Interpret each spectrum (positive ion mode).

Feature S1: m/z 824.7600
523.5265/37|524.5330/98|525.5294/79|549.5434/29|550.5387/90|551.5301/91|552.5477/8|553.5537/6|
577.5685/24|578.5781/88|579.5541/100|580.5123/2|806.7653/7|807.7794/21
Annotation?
Tentative composition C51H100NO6+. What was isolated is the M+2 isotope of that ion. RT = 4047 s

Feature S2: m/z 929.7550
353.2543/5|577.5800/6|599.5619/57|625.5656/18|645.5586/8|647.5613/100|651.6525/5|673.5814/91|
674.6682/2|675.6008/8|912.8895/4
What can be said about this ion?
Tentative composition C59H102NaO6+. RT = 4048 s.
Annotated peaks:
- 599.5619 C37H75O5+
- 647.5613 C41H75O5+
- 675.6008 C45H80NaO2+

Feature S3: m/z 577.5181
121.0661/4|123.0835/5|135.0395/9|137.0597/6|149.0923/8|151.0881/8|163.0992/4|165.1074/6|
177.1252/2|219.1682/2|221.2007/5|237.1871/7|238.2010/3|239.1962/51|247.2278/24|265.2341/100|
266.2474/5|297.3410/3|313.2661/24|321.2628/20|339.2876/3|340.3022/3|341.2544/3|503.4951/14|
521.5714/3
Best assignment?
The ion is C37H69O4+. A better scan would help confirm this. Much of the strong signal is not assigned to this ion. RT = 4059 s

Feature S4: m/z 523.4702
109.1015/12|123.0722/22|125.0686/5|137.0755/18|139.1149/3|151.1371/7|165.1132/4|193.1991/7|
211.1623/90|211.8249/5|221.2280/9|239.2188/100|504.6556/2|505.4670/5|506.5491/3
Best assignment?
The ion is C33H63O4+. A better scan would help confirm this. Much of the strong signal is not assigned to this ion. RT = 4056 s

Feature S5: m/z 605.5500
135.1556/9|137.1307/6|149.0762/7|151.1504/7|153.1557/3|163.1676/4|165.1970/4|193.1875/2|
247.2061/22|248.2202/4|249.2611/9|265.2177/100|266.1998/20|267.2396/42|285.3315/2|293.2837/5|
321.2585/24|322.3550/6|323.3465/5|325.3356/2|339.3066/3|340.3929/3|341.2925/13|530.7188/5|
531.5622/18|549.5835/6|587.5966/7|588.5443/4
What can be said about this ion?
Tentative composition C39H73O4+. RT = 4062 s

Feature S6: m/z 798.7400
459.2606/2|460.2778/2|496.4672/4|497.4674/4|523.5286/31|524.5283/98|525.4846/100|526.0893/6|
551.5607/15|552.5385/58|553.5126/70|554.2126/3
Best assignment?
Tentative composition C49H98NO6+. What was isolated is the M+2 isotope of that ion. RT = 4074 s

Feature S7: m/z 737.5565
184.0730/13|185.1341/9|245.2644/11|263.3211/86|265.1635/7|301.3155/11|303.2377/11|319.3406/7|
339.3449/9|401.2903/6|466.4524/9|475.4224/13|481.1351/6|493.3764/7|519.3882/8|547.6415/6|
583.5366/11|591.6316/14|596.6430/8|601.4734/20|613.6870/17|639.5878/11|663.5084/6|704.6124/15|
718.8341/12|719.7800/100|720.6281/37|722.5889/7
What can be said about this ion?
Tentative composition C42H78N2O6P+. A better scan would help confirm this. Much of the strong signal is not assigned to this ion. RT = 4055 s

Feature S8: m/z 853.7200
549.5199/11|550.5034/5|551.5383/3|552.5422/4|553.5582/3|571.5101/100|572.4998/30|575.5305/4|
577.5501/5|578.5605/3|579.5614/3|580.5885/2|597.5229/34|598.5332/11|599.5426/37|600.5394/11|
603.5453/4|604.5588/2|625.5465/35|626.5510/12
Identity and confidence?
C53H98NaO6+; most likely C53H98O6 as [M+Na]+. No structure assigned. Likely class: Glycerolipids. A better scan would help confirm this. (p = 0.89). RT = 4046 s.
Annotated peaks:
- 549.5199 C34H70NaO3+
- 571.5101 C38H67O3+
- 577.5501 C36H74NaO3+
- 598.5332 C40H70O3+•
- 603.5453 C41H72NaO+

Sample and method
Organism or sample type: Homo sapiens
MS platform: LTQ Orbitrap Velos
Preparation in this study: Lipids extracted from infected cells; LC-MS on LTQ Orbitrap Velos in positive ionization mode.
Strain: 2B4
Treatment: icSARS-CoV delta ORF6 mutant infection
Time: 48 h post-infection
Dose: MOI 5
Method: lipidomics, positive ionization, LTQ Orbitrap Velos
Material: cells
Study: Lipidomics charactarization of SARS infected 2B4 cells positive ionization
